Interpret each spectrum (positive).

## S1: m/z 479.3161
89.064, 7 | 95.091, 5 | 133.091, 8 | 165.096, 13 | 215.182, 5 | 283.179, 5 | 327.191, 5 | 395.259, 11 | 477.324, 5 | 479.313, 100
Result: Tentative composition C29H44NaO4+. This scan alone may not settle the call. It comes off at 7.6 min.

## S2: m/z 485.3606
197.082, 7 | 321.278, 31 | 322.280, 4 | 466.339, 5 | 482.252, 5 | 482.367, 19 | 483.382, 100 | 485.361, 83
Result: Tentative composition C29H50NaO4+. Another ion of the same compound would help confirm this. It comes off at 8.1 min.

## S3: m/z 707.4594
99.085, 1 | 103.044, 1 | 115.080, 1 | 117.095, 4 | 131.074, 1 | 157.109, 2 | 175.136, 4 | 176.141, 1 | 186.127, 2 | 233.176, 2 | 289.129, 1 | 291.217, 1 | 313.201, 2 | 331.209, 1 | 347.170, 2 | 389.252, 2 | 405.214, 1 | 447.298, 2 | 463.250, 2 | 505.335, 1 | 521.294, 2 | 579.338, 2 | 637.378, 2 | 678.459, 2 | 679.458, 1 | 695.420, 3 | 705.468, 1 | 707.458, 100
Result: Tentative composition C34H68NaO13+. This scan alone may not settle the call. It comes off at 8.1 min.
Peaks:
- 233.176 C12H25O4+
- 291.217 C15H31O5+
- 347.170 C14H28NaO8+
- 405.214 C17H34NaO9+
- 505.335 C24H50NaO9+
- 521.294 C23H46NaO11+
- 579.338 C26H52NaO12+
- 637.378 C29H58NaO13+
- 707.458 C34H68NaO13+ (precursor)

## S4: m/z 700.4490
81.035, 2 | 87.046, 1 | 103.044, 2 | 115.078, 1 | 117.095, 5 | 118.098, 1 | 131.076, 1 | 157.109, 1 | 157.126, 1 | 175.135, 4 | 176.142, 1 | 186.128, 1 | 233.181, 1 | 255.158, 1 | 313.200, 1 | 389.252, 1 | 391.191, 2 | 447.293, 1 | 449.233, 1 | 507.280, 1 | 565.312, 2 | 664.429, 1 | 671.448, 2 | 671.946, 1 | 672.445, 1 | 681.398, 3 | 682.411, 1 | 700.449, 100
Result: Precursor loses 2 H2O to 664.429. It comes off at 7.9 min.

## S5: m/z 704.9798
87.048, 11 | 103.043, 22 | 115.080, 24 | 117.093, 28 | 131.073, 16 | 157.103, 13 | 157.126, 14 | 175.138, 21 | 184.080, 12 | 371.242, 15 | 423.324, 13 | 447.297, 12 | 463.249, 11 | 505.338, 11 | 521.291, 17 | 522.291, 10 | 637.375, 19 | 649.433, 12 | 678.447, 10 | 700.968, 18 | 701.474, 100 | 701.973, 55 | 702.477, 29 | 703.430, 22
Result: No confident match or formula. It comes off at 8.2 min.

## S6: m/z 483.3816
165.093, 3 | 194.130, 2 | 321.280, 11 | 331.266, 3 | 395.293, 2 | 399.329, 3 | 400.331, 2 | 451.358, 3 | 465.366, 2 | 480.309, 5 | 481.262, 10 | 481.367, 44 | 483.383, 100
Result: Tentative composition C30H52NaO3+. This scan alone may not settle the call. It comes off at 8.1 min.

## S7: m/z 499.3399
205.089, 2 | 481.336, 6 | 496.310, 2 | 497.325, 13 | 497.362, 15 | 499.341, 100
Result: Likely formula C29H48O5 ([M+Na]+, ion C29H48NaO5+). It comes off at 8.1 min.

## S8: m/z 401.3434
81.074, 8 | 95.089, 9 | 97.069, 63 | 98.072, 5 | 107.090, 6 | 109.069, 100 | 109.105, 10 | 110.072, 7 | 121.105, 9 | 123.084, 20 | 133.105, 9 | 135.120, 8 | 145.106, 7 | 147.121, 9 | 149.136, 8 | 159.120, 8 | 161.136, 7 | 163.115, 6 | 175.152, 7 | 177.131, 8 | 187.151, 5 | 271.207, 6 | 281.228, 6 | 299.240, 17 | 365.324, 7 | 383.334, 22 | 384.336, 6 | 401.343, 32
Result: Likely formula C27H44O2 ([M+H]+, ion C27H45O2+). Much of the strong signal is not assigned to this ion. It comes off at 8.2 min.

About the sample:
Sample origin: Mus musculus
Instrument: impact
Preparation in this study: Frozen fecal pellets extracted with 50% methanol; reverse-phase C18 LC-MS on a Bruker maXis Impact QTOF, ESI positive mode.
Material: feces
Infection phase: post
Treatment: Trypanosoma cruzi infection (CL+Luc)
Health: Chagas disease (infected)
Extract: 50% methanol
Time: day 14 post-infection
Method: LC-MS C18 positive ESI, maXis Impact
Latitude and longitude as deposited: 32.84 N, 117.26 W
